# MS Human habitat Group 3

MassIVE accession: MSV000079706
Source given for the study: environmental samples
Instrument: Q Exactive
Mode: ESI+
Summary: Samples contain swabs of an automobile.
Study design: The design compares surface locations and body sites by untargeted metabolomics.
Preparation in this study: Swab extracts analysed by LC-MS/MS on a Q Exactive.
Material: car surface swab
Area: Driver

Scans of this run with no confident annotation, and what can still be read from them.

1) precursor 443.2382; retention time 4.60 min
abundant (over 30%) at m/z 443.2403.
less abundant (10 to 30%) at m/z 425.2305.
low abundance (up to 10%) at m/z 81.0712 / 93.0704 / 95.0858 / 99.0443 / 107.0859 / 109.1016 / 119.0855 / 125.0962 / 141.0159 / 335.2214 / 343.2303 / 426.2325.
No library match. Formula: undetermined. Small ions: 125.0962 C8H13O+, 119.0855 C9H11+, 109.1016 C8H13+, 107.0859 C8H11+, 99.0443 C5H7O2+, 95.0858 C7H11+, 93.0704 C7H9+.

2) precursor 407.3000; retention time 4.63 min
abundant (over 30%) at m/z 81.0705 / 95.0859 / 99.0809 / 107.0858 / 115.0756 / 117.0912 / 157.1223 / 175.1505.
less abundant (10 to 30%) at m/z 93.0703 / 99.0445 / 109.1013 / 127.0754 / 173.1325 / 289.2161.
Likely formula C21H42O7 ([M+H]+, ion C21H43O7+). Confidence 0.72.
Structure candidates for C21H42O7 [M+H]+, most likely first: C=CCOCC(C)OCC(C)OCC(C)OCC(C)OCC(C)OCC(C)O (0.46); none of these (0.54)
Assigned peaks: m/z 81.0705 C6H9+; m/z 93.0703 C7H9+; m/z 95.0859 C7H11+; m/z 99.0445 C5H7O2+; m/z 99.0809 C6H11O+; m/z 107.0858 C8H11+; m/z 109.1013 C8H13+; m/z 115.0756 C6H11O2+; m/z 117.0912 C6H13O2+; m/z 127.0754 C7H11O2+; m/z 157.1223 C9H17O2+; m/z 173.1325 C13H17+; m/z 289.2161 C19H29O2+

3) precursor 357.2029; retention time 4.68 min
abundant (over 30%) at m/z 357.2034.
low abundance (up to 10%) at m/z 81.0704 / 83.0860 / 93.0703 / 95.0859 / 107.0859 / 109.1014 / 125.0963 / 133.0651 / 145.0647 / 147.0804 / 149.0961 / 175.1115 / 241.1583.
Tentative composition C20H30NaO4+. Confidence 0.59.
Assigned peaks: m/z 81.0704 C6H9+; m/z 83.0860 C6H11+; m/z 93.0703 C7H9+; m/z 95.0859 C7H11+; m/z 107.0859 C8H11+; m/z 109.1014 C8H13+; m/z 125.0963 C8H13O+; m/z 133.0651 C9H9O+; m/z 145.0647 C10H9O+; m/z 147.0804 C10H11O+; m/z 149.0961 C10H13O+; m/z 175.1115 C12H15O+; m/z 241.1583 C17H21O+; m/z 357.2034 C20H30NaO4+ (precursor)

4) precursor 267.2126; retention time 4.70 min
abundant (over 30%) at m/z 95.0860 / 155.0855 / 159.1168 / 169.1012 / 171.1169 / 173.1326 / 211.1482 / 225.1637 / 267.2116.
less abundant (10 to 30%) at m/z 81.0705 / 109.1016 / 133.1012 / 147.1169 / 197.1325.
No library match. Formula: undetermined. Small ions: 173.1326 C13H17+, 171.1169 C13H15+, 169.1012 C13H13+, 159.1168 C12H15+, 155.0855 C12H11+, 147.1169 C11H15+, 133.1012 C10H13+, 109.1016 C8H13+, 95.0860 C7H11+, 81.0705 C6H9+.

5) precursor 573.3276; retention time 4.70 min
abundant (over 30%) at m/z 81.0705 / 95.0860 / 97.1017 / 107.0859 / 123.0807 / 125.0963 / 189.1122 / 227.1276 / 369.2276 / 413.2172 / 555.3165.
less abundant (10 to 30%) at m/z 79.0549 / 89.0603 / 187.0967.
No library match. Tentative formulas, best first: C29H49O11+ (score 0.80, explains 96%). If C29H49O11+: fragments: 555.3165 C29H47O10+, 413.2172 C21H33O8+, 369.2276 C20H33O6+, 227.1276 C12H19O4+, 189.1122 C9H17O4+, 187.0967 C9H15O4+, 125.0963 C8H13O+, 123.0807 C8H11O+, 107.0859 C8H11+, 97.1017 C7H13+, 95.0860 C7H11+, 89.0603 C4H9O2+, 81.0705 C6H9+, 79.0549 C6H7+. Neutral losses: H2O to 555.3165.

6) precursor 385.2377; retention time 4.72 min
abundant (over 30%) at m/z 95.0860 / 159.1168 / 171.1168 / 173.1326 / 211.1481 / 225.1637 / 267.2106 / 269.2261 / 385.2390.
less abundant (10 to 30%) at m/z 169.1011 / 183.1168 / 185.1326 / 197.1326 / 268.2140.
[M+H-H2O]+ of C24H34O5; a weak lead is Abiesadine f, CC(C)c1ccc2c(c1)C(O)CC1C(C)(COC(=O)CCC(=O)O)CCCC21C or something close to it. Confidence 0.50.
Structure candidates for C24H34O5 [M+H-H2O]+, most likely first: Abiesadine f, CC(C)c1ccc2c(c1)C(O)CC1C(C)(COC(=O)CCC(=O)O)CCCC21C (0.14); none of these (0.86)
Assigned peaks: m/z 95.0860 C7H11+; m/z 159.1168 C12H15+; m/z 169.1011 C13H13+; m/z 171.1168 C13H15+; m/z 173.1326 C13H17+; m/z 183.1168 C14H15+; m/z 185.1326 C14H17+; m/z 197.1326 C15H17+; m/z 211.1481 C16H19+; m/z 225.1637 C17H21+; m/z 267.2106 C20H27+; m/z 269.2261 C20H29+; m/z 385.2390 C24H33O4+ (precursor)

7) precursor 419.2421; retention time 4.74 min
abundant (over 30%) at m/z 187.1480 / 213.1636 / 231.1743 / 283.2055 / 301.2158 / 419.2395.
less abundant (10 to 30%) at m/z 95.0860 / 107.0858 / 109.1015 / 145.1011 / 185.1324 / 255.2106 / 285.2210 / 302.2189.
Tentative composition C24H35O6+. Another ion of the same compound would help confirm this. Confidence 0.81.
Assigned peaks: m/z 95.0860 C7H11+; m/z 107.0858 C8H11+; m/z 109.1015 C8H13+; m/z 145.1011 C11H13+; m/z 185.1324 C14H17+; m/z 187.1480 C14H19+; m/z 213.1636 C16H21+; m/z 231.1743 C16H23O+; m/z 255.2106 C19H27+; m/z 283.2055 C20H27O+; m/z 285.2210 C20H29O+; m/z 301.2158 C20H29O2+; m/z 419.2395 C24H35O6+ (precursor)

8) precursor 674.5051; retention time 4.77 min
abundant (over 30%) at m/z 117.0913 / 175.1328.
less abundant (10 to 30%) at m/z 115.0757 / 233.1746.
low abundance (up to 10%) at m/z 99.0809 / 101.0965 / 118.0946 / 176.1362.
Likely PPG (11), CC(O)COC(C)COC(C)COC(C)COC(C)COC(C)COC(C)COC(C)COC(C)COC(C)COC(C)CO (C33H68O12, [M+NH4]+). Class: Organooxygen compounds. Confidence 0.71.
Structure candidates for C33H68O12 [M+NH4]+, most likely first: PPG (11), CC(O)COC(C)COC(C)COC(C)COC(C)COC(C)COC(C)COC(C)COC(C)COC(C)COC(C)CO (0.71); none of these (0.29)
Assigned peaks: m/z 99.0809 C6H11O+; m/z 101.0965 C6H13O+; m/z 115.0757 C6H11O2+; m/z 117.0913 C6H13O2+; m/z 175.1328 C9H19O3+; m/z 233.1746 C12H25O4+

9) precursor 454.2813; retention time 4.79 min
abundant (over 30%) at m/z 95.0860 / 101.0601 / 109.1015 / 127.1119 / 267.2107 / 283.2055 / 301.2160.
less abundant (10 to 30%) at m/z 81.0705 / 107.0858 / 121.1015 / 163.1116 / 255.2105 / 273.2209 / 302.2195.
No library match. Formula: undetermined. Small ions: 127.1119 C8H15O+, 121.1015 C9H13+, 109.1015 C8H13+, 107.0858 C8H11+, 101.0601 C5H9O2+, 95.0860 C7H11+, 81.0705 C6H9+.

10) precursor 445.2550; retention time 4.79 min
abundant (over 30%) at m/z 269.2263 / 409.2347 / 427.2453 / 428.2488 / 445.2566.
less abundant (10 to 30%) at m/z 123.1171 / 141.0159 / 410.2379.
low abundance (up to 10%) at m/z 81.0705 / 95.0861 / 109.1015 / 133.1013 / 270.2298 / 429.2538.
Tentative composition C24H38NaO6+. Confidence 0.61.
Assigned peaks: m/z 81.0705 C6H9+; m/z 95.0861 C7H11+; m/z 109.1015 C8H13+; m/z 123.1171 C9H15+; m/z 133.1013 C10H13+; m/z 141.0159 C4H6NaO4+; m/z 269.2263 C20H29+; m/z 427.2453 C24H36NaO5+ loss of H2O; m/z 445.2566 C24H38NaO6+ (precursor)

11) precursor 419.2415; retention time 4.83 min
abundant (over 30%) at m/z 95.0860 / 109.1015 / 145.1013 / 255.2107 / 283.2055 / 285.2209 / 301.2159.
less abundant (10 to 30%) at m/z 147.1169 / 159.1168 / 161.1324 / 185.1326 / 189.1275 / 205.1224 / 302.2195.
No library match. Tentative formulas, best first: C24H35O6+ (score 0.74, explains 95%). If C24H35O6+: fragment formulas: 301.2159 C20H29O2+, 285.2209 C20H29O+, 283.2055 C20H27O+, 255.2107 C19H27+, 205.1224 C13H17O2+, 189.1275 C13H17O+, 185.1326 C14H17+, 161.1324 C12H17+, 159.1168 C12H15+, 147.1169 C11H15+, 145.1013 C11H13+, 109.1015 C8H13+, 95.0860 C7H11+.

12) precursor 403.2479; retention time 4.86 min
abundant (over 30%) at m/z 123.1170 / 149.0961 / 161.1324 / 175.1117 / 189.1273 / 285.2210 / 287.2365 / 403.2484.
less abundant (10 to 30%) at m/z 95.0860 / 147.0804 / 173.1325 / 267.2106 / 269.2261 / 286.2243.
Likely formula C24H34O5 ([M+H]+, ion C24H35O5+). Class: Prenol lipids. Confidence 0.83.
Assigned peaks: m/z 95.0860 C7H11+; m/z 123.1170 C9H15+; m/z 147.0804 C10H11O+; m/z 149.0961 C10H13O+; m/z 161.1324 C12H17+; m/z 173.1325 C13H17+; m/z 175.1117 C12H15O+; m/z 189.1273 C13H17O+; m/z 267.2106 C20H27+; m/z 269.2261 C20H29+; m/z 285.2210 C20H29O+; m/z 287.2365 C20H31O+; m/z 403.2484 C24H35O5+ (precursor)

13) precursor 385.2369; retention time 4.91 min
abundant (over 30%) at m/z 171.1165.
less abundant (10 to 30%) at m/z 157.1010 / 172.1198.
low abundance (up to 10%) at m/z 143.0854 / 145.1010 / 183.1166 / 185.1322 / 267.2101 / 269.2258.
Likely formula C24H32O4 ([M+H]+, ion C24H33O4+). Class: Prenol lipids. Confidence 0.74.
Structure candidates, most likely first: Abiesadine i, CC(C)(O)c1ccc2c(c1)CCC1C(C)(COC(=O)CCC(=O)O)CCCC21C as [M+H-H2O]+ (0.09); C=C(C)c1ccc2c(c1)CCC1C(C)(COC(=O)CCC(=O)O)CCCC21C as [M+H]+ (in silico) (0.03); none of these (0.88)
Assigned peaks: m/z 143.0854 C11H11+; m/z 145.1010 C11H13+; m/z 157.1010 C12H13+; m/z 171.1165 C13H15+; m/z 183.1166 C14H15+; m/z 185.1322 C14H17+; m/z 267.2101 C20H27+; m/z 269.2258 C20H29+

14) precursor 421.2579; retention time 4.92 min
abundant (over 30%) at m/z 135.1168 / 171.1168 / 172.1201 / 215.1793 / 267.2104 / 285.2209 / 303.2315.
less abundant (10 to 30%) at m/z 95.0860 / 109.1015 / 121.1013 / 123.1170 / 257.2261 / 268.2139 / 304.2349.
Likely formula C24H36O6 ([M+H]+, ion C24H37O6+). Confidence 0.79.
Assigned peaks: m/z 95.0860 C7H11+; m/z 109.1015 C8H13+; m/z 121.1013 C9H13+; m/z 123.1170 C9H15+; m/z 135.1168 C10H15+; m/z 171.1168 C13H15+; m/z 215.1793 C16H23+; m/z 257.2261 C19H29+; m/z 267.2104 C20H27+; m/z 285.2209 C20H29O+; m/z 303.2315 C20H31O2+

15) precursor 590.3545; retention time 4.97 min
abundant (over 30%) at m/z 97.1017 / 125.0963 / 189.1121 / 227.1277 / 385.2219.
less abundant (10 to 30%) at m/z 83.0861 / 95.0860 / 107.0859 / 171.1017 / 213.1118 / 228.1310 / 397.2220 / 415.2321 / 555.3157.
Tentative composition C29H52NO11+.
Assigned peaks: m/z 83.0861 C6H11+; m/z 95.0860 C7H11+; m/z 97.1017 C7H13+; m/z 107.0859 C8H11+; m/z 125.0963 C8H13O+; m/z 171.1017 C9H15O3+; m/z 189.1121 C9H17O4+; m/z 213.1118 C11H17O4+; m/z 227.1277 C12H19O4+; m/z 385.2219 C20H33O7+; m/z 397.2220 C21H33O7+; m/z 415.2321 C21H35O8+; m/z 555.3157 C29H47O10+ loss of H2O + NH3

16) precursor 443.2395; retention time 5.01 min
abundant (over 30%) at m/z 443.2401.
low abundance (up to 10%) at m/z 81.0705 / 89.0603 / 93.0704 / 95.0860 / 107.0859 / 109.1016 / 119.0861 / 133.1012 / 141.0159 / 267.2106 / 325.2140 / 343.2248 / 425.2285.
Tentative composition C24H36NaO6+. Confidence 0.60.
Assigned peaks: m/z 81.0705 C6H9+; m/z 93.0704 C7H9+; m/z 95.0860 C7H11+; m/z 107.0859 C8H11+; m/z 109.1016 C8H13+; m/z 119.0861 C9H11+; m/z 133.1012 C10H13+; m/z 141.0159 C4H6NaO4+; m/z 267.2106 C20H27+; m/z 325.2140 C20H30NaO2+; m/z 343.2248 C20H32NaO3+; m/z 425.2285 C24H34NaO5+ loss of H2O; m/z 443.2401 C24H36NaO6+ (precursor)

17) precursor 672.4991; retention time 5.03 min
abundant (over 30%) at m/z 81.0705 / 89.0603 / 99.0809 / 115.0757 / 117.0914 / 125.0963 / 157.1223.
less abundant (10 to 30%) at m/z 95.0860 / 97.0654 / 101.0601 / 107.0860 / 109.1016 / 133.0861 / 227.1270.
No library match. Formula: undetermined. Small ions: 157.1223 C9H17O2+, 133.0861 C6H13O3+, 125.0963 C8H13O+, 117.0914 C6H13O2+, 115.0757 C6H11O2+, 109.1016 C8H13+, 107.0860 C8H11+, 101.0601 C5H9O2+, 99.0809 C6H11O+, 97.0654 C6H9O+, 95.0860 C7H11+, 89.0603 C4H9O2+, 81.0705 C6H9+. Commonly read as 133.0861 (polyethylene glycol unit), 89.0603 (polyethylene glycol unit), though other structures fit.

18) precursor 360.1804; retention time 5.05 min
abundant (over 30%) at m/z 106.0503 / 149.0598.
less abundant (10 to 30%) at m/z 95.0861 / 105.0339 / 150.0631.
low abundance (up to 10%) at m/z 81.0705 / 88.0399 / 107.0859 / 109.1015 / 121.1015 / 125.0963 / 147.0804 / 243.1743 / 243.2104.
Composition C20H26NO5+; not identified further. A better scan would help confirm this. Confidence 0.92.
Assigned peaks: m/z 81.0705 C6H9+; m/z 95.0861 C7H11+; m/z 105.0339 C7H5O+; m/z 107.0859 C8H11+; m/z 109.1015 C8H13+; m/z 121.1015 C9H13+; m/z 125.0963 C8H13O+; m/z 147.0804 C10H11O+; m/z 149.0598 C9H9O2+; m/z 243.1743 C17H23O+

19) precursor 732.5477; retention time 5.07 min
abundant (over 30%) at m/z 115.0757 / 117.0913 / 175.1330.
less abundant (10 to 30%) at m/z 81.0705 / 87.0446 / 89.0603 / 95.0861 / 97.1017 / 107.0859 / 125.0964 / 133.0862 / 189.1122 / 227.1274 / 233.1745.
[M+NH4]+ of C36H74O13; best candidate, uncertain: PPG (12), CC(O)COC(C)COC(C)COC(C)COC(C)COC(C)COC(C)COC(C)COC(C)COC(C)COC(C)COC(C)CO. Class: Organooxygen compounds. Confidence 0.68.
Structure candidates for C36H74O13 [M+NH4]+, most likely first: PPG (12), CC(O)COC(C)COC(C)COC(C)COC(C)COC(C)COC(C)COC(C)COC(C)COC(C)COC(C)COC(C)CO (0.68); OCCCOCCCOCCCOCCCOCCCOCCCOCCCOCCCOCCCOCCCOCCCOCCCO (0.05); none of these (0.27)
Assigned peaks: m/z 81.0705 C6H9+; m/z 87.0446 C4H7O2+; m/z 89.0603 C4H9O2+; m/z 95.0861 C7H11+; m/z 97.1017 C7H13+; m/z 107.0859 C8H11+; m/z 115.0757 C6H11O2+; m/z 117.0913 C6H13O2+; m/z 125.0964 C8H13O+; m/z 133.0862 C6H13O3+; m/z 175.1330 C9H19O3+; m/z 189.1122 C9H17O4+; m/z 227.1274 C12H19O4+; m/z 233.1745 C12H25O4+

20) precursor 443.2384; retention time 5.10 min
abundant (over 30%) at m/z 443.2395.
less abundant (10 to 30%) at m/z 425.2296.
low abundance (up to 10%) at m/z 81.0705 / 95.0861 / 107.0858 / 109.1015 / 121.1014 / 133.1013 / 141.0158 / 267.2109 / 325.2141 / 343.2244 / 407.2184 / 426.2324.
Tentative composition C24H36NaO6+. Another ion of the same compound would help confirm this. Confidence 0.54.
Assigned peaks: m/z 81.0705 C6H9+; m/z 95.0861 C7H11+; m/z 107.0858 C8H11+; m/z 109.1015 C8H13+; m/z 121.1014 C9H13+; m/z 133.1013 C10H13+; m/z 141.0158 C4H6NaO4+; m/z 267.2109 C20H27+; m/z 325.2141 C20H30NaO2+; m/z 343.2244 C20H32NaO3+; m/z 425.2296 C24H34NaO5+ loss of H2O; m/z 443.2395 C24H36NaO6+ (precursor)

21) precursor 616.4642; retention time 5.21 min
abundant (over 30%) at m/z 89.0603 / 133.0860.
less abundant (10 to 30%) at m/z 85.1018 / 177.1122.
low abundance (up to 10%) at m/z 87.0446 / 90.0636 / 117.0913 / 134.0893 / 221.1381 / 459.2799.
[M+NH4]+ of C30H62O11; a weak lead is CCCCCCCCCCOCCOCCOCCOCCOCCOCCOCCOCCOCCOCCO or something close to it. Class: Organooxygen compounds. Confidence 0.59.
Structure candidates for C30H62O11 [M+NH4]+, most likely first: CCCCCCCCCCOCCOCCOCCOCCOCCOCCOCCOCCOCCOCCO (0.59); none of these (0.41)
Assigned peaks: m/z 85.1018 C6H13+; m/z 87.0446 C4H7O2+; m/z 89.0603 C4H9O2+; m/z 117.0913 C6H13O2+; m/z 133.0860 C6H13O3+; m/z 177.1122 C8H17O4+; m/z 221.1381 C10H21O5+; m/z 459.2799 C20H43O11+

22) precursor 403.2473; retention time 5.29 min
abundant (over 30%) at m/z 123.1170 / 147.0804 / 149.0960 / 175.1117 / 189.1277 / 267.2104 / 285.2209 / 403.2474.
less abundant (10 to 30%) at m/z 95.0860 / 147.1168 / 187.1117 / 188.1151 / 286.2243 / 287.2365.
Likely formula C24H34O5 ([M+H]+, ion C24H35O5+). Class: Prenol lipids. Confidence 0.83.
Assigned peaks: m/z 95.0860 C7H11+; m/z 123.1170 C9H15+; m/z 147.0804 C10H11O+; m/z 147.1168 C11H15+; m/z 149.0960 C10H13O+; m/z 175.1117 C12H15O+; m/z 187.1117 C13H15O+; m/z 189.1277 C13H17O+; m/z 267.2104 C20H27+; m/z 285.2209 C20H29O+; m/z 287.2365 C20H31O+; m/z 403.2474 C24H35O5+ (precursor)

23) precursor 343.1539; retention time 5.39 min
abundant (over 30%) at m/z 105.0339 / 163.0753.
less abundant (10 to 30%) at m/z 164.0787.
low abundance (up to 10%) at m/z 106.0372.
[M+H]+ of C20H22O5; best candidate, uncertain: Di(propylene glycol) dibenzoate, CC(COCC(C)OC(=O)c1ccccc1)OC(=O)c1ccccc1. Class: Benzene and substituted derivatives. Confidence 0.61.
Structure candidates for C20H22O5 [M+H]+, most likely first: Di(propylene glycol) dibenzoate, CC(COCC(C)OC(=O)c1ccccc1)OC(=O)c1ccccc1 (0.61); 2-(2-benzoyloxypropoxy)propyl benzoate, CC(COC(=O)c1ccccc1)OCC(C)OC(=O)c1ccccc1 (0.11); 3-(3-benzoyloxypropoxy)propyl benzoate, O=C(OCCCOCCCOC(=O)c1ccccc1)c1ccccc1 (0.10); 2-(1-benzoyloxypropan-2-yloxy)propyl benzoate, CC(COC(=O)c1ccccc1)OC(C)COC(=O)c1ccccc1 (0.09); none of these (0.09)
Assigned peaks: m/z 105.0339 C7H5O+; m/z 163.0753 C10H11O2+

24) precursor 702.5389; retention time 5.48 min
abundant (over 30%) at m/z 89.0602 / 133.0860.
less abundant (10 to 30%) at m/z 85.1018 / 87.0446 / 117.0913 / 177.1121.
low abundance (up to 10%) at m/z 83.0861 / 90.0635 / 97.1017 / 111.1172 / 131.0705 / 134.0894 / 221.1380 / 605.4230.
Likely formula C35H72O12 ([M+NH4]+, ion C35H76NO12+). Confidence 0.79.
Structure candidates for C35H72O12 [M+NH4]+, most likely first: CCCCCCCCCCCCCOCCOCCOCCOCCOCCOCCOCCOCCOCCOCCOCCO (0.47); CC(C)CCCCCCCCCCOCCOCCOCCOCCOCCOCCOCCOCCOCCOCCOCCO (0.04); none of these (0.49)
Assigned peaks: m/z 83.0861 C6H11+; m/z 85.1018 C6H13+; m/z 87.0446 C4H7O2+; m/z 89.0602 C4H9O2+; m/z 97.1017 C7H13+; m/z 111.1172 C8H15+; m/z 117.0913 C6H13O2+; m/z 131.0705 C6H11O3+; m/z 133.0860 C6H13O3+; m/z 177.1121 C8H17O4+; m/z 221.1380 C10H21O5+

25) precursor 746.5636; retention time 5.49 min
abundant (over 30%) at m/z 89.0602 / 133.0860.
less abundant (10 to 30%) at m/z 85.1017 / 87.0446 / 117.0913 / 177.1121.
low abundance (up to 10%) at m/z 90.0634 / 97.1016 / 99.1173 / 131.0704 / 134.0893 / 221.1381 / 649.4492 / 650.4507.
[M+NH4]+ of C37H76O13; a weak lead is CCCCCCCCCCCCCOCCOCCOCCOCCOCCOCCOCCOCCOCCOCCOCCOCCO or something close to it. Confidence 0.51.
Structure candidates for C37H76O13 [M+NH4]+, most likely first: CCCCCCCCCCCCCOCCOCCOCCOCCOCCOCCOCCOCCOCCOCCOCCOCCO (0.37); CC(C)CCCCCCCCCCOCCOCCOCCOCCOCCOCCOCCOCCOCCOCCOCCOCCO (0.04); none of these (0.59)
Assigned peaks: m/z 85.1017 C6H13+; m/z 87.0446 C4H7O2+; m/z 89.0602 C4H9O2+; m/z 97.1016 C7H13+; m/z 99.1173 C7H15+; m/z 117.0913 C6H13O2+; m/z 131.0704 C6H11O3+; m/z 133.0860 C6H13O3+; m/z 177.1121 C8H17O4+; m/z 221.1381 C10H21O5+

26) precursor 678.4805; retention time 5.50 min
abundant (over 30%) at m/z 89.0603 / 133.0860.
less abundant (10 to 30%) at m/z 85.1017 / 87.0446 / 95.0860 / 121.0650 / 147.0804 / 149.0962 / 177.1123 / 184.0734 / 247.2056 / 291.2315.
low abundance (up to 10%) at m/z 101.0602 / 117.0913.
[M+NH4]+ of C35H64O11; a weak lead is CCCCCCCCCc1ccc(OCCOCCOCCOCCOCCOCCOCCOCCOCCOCCO)cc1 or something close to it. Confidence 0.52.
Structure candidates for C35H64O11 [M+NH4]+, most likely first: CCCCCCCCCc1ccc(OCCOCCOCCOCCOCCOCCOCCOCCOCCOCCO)cc1 (0.17); CCCCCCC(C)(C)c1ccc(OCCOCCOCCOCCOCCOCCOCCOCCOCCOCCO)cc1 (0.14); CC(C)CC(C)CC(C)c1ccc(OCCOCCOCCOCCOCCOCCOCCOCCOCCOCCO)cc1 (0.06); none of these (0.63)
Assigned peaks: m/z 85.1017 C6H13+; m/z 87.0446 C4H7O2+; m/z 89.0603 C4H9O2+; m/z 95.0860 C7H11+; m/z 101.0602 C5H9O2+; m/z 117.0913 C6H13O2+; m/z 121.0650 C8H9O+; m/z 133.0860 C6H13O3+; m/z 147.0804 C10H11O+; m/z 149.0962 C10H13O+; m/z 177.1123 C8H17O4+; m/z 184.0734 C9H12O4+•; m/z 247.2056 C17H27O+; m/z 291.2315 C19H31O2+

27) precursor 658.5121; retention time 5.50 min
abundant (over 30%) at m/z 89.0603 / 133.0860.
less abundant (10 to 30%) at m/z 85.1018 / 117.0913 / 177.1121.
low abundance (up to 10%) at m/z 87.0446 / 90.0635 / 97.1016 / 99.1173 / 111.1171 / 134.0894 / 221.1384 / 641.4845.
[M+NH4]+ of C33H68O11; a weak lead is C13-Alcohol-10-ethoxylate, CCCCCCCCCCCCCOCCOCCOCCOCCOCCOCCOCCOCCOCCOCCO or something close to it. Class: Organooxygen compounds. Confidence 0.52.
Structure candidates for C33H68O11 [M+NH4]+, most likely first: C13-Alcohol-10-ethoxylate, CCCCCCCCCCCCCOCCOCCOCCOCCOCCOCCOCCOCCOCCOCCO (0.41); CC(C)CCCCCCCCCCOCCOCCOCCOCCOCCOCCOCCOCCOCCOCCO (0.05); none of these (0.54)
Assigned peaks: m/z 85.1018 C6H13+; m/z 87.0446 C4H7O2+; m/z 89.0603 C4H9O2+; m/z 97.1016 C7H13+; m/z 99.1173 C7H15+; m/z 111.1171 C8H15+; m/z 117.0913 C6H13O2+; m/z 133.0860 C6H13O3+; m/z 177.1121 C8H17O4+; m/z 221.1384 C10H21O5+; m/z 641.4845 C33H69O11+ loss of NH3

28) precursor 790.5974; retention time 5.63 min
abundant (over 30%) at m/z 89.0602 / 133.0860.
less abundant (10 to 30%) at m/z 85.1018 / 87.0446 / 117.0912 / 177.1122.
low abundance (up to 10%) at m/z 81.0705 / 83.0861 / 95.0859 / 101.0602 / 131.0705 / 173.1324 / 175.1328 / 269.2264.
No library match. Formula: undetermined. Small ions: 173.1324 C13H17+, 133.0860 C6H13O3+, 131.0705 C6H11O3+, 117.0912 C6H13O2+, 101.0602 C5H9O2+, 95.0859 C7H11+, 89.0602 C4H9O2+, 87.0446 C4H7O2+, 85.1018 C6H13+, 83.0861 C6H11+, 81.0705 C6H9+. Commonly read as 133.0860 (polyethylene glycol unit), 89.0602 (polyethylene glycol unit), though other structures fit.

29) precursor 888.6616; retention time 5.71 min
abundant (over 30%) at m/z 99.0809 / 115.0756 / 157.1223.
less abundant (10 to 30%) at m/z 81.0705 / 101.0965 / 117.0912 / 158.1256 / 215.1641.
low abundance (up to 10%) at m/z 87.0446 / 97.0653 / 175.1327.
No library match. Formula: undetermined. Small ions: 157.1223 C9H17O2+, 117.0912 C6H13O2+, 115.0756 C6H11O2+, 101.0965 C6H13O+, 99.0809 C6H11O+, 97.0653 C6H9O+, 81.0705 C6H9+.
